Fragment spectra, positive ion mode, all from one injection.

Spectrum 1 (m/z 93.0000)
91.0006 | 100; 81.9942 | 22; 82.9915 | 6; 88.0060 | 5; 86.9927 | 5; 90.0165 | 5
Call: Ion formula C2H5O2S+; adduct and structure open. This scan alone may not settle the call. Some main peaks are unassigned, so the spectrum may be mixed. It comes off at 14.7 min.

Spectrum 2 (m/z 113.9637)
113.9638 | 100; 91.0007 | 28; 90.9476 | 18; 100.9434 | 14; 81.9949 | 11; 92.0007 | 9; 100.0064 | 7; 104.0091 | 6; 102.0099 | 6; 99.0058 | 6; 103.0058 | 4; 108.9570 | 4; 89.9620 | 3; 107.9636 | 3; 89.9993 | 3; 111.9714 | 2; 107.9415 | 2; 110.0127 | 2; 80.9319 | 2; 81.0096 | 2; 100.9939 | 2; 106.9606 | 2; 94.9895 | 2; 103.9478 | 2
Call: Likely iron adduct ion: FeC2H4NO+. This scan alone may not settle the call. Estimated probability 0.94. It comes off at 14.7 min.

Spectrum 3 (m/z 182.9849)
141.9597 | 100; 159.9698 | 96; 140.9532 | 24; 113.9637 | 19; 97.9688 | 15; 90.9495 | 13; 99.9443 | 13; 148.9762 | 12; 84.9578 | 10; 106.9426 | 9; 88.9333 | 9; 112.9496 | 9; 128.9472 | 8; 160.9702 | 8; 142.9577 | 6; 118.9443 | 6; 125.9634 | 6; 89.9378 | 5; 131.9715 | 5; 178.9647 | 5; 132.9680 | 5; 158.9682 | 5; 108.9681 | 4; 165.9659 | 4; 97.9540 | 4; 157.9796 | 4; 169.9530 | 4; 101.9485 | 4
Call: Likely inorganic or metal-containing ion. This scan alone may not settle the call. Estimated probability 0.78. It comes off at 14.7 min.

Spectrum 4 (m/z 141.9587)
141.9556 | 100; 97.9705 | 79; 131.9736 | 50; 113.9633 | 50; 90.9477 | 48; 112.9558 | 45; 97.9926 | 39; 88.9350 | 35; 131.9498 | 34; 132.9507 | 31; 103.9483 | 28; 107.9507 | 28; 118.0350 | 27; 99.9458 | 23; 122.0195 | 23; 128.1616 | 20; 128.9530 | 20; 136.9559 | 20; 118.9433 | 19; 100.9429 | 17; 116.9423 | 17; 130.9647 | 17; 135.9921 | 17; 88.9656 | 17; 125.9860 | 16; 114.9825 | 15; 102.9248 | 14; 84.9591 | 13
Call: Likely inorganic or metal-containing ion. This scan alone may not settle the call. Estimated probability 0.78. It comes off at 14.8 min.

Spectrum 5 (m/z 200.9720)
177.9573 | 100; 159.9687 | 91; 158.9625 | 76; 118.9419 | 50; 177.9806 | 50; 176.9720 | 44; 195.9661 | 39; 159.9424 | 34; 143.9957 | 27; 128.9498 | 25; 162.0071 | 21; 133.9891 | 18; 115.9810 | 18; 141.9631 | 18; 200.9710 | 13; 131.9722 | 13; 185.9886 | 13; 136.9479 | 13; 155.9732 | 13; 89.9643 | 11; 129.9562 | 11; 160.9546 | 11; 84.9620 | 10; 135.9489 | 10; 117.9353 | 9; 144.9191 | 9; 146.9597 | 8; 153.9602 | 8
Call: Likely inorganic or metal-containing ion. Estimated probability 0.80. It comes off at 14.8 min.

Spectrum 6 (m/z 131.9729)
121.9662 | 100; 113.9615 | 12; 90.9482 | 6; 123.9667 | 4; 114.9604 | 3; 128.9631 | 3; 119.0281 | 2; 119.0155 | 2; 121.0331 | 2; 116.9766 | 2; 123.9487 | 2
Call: Likely inorganic or metal-containing ion. Estimated probability 0.80. It comes off at 14.9 min.

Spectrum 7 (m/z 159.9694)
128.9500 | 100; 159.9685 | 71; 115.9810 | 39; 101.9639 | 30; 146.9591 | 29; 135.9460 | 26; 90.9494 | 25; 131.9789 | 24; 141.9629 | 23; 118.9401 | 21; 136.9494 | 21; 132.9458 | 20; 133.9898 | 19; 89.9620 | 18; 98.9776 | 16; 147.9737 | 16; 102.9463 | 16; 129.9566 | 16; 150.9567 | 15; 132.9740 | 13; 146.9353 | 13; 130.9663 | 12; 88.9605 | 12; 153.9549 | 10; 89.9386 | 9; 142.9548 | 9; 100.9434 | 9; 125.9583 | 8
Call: Likely inorganic or metal-containing ion. This scan alone may not settle the call. Estimated probability 0.78. It comes off at 14.9 min.

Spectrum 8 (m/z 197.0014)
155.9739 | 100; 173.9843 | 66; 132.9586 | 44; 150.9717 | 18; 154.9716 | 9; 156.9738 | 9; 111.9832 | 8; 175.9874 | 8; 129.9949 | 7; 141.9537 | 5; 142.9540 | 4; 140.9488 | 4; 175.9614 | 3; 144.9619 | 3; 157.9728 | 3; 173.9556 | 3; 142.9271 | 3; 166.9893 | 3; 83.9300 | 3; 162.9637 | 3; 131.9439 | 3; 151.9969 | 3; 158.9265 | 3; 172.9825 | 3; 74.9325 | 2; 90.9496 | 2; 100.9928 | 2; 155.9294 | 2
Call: Likely inorganic or metal-containing ion. Estimated probability 0.80. It comes off at 14.9 min.

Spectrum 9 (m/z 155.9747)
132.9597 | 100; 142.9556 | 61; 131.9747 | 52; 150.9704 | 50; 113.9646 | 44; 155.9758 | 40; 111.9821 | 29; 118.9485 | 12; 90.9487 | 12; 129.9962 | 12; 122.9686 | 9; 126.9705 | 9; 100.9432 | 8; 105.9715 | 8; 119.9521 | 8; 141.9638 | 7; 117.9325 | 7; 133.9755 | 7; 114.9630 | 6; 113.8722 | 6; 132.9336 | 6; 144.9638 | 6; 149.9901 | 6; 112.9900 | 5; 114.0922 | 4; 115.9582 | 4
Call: Likely inorganic or metal-containing ion. Estimated probability 0.80. It comes off at 14.9 min.

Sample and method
Source: Citrus sinensis
Acquired on: maXis 4G
Preparation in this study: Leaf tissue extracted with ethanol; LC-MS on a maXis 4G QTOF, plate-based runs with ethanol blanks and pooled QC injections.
Strain: Valencia orange
Material: leaf
Extract: ethanol
Project: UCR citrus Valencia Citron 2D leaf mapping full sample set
